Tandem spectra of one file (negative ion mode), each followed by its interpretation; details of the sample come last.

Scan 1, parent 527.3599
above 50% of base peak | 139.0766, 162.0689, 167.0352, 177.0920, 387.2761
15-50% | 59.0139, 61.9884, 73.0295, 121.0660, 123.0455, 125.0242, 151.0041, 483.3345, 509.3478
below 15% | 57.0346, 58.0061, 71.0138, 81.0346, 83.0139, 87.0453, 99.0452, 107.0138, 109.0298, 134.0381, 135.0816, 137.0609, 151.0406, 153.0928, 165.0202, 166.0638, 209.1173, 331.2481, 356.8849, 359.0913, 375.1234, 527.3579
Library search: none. Ranked ion formulas (unconfirmed): C29H51O8- 0.83; C30H47N4O4- 0.14. Assuming C29H51O8-: fragments: 509.3478 C29H49O7-, 483.3345 C27H47O7-, 387.2761 C21H39O6-, 331.2481 C18H35O5-, 177.0920 C11H13O2-, 167.0352 C8H7O4-, 165.0202 C8H5O4-, 153.0928 C9H13O2-, 151.0406 C8H7O3-, 139.0766 C8H11O2-, 137.0609 C8H9O2-, 135.0816 C9H11O-, 125.0242 C6H5O3-, 123.0455 C7H7O2-, 121.0660 C8H9O-, 109.0298 C6H5O2-, 99.0452 C5H7O2-, 87.0453 C4H7O2-, 83.0139 C4H3O2-, 81.0346 C5H5O-, 73.0295 C3H5O2-, 71.0138 C3H3O2-, 59.0139 C2H3O2-, 57.0346 C3H5O-. Energy setting: 27.5.

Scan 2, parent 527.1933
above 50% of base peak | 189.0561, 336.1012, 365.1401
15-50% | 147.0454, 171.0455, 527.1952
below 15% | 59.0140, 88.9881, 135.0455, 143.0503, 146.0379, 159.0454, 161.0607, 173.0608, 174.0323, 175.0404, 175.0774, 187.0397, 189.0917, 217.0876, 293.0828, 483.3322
Best ion formula, uncertain: C28H31O10-. Confidence 0.55. Energy setting: 27.5.
Peak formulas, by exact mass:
527.1952 = precursor
365.1401 = C22H21O5-
336.1012 = C20H16O5-•
293.0828 = C18H13O4-
189.0561 = C11H9O3-
187.0397 = C11H7O3-
175.0774 = C11H11O2-
175.0404 = C10H7O3-
171.0455 = C11H7O2-
161.0607 = C10H9O2-
159.0454 = C10H7O2-
147.0454 = C9H7O2-
143.0503 = C10H7O-
135.0455 = C8H7O2-
88.9881 = C2HO4-

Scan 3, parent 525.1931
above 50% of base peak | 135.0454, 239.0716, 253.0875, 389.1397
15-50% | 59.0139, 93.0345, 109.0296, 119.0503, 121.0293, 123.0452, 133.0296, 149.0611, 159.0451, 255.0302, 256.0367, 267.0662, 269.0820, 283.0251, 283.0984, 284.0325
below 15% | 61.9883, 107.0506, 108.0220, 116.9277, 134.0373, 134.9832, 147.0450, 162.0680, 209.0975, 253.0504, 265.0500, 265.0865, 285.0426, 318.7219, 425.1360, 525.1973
Best ion formula, uncertain: C32H29O7-. Confidence 0.86. Energy setting: 27.5.
Peak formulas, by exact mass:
525.1973 = precursor
389.1397 = C24H21O5-
284.0325 = C15H8O6-•
283.0984 = C17H15O4-
269.0820 = C16H13O4-
267.0662 = C16H11O4-
265.0865 = C17H13O3-
265.0500 = C16H9O4-
253.0875 = C16H13O3-
253.0504 = C15H9O4-
239.0716 = C15H11O3-
209.0975 = C15H13O-
159.0451 = C10H7O2-
149.0611 = C9H9O2-
147.0450 = C9H7O2-
135.0454 = C8H7O2-
133.0296 = C8H5O2-
123.0452 = C7H7O2-
121.0293 = C7H5O2-
119.0503 = C8H7O-
109.0296 = C6H5O2-
107.0506 = C7H7O-
93.0345 = C6H5O-
59.0139 = C2H3O2-

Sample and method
Study organism: Cercis glabra
Instrument: Q Exactive
Data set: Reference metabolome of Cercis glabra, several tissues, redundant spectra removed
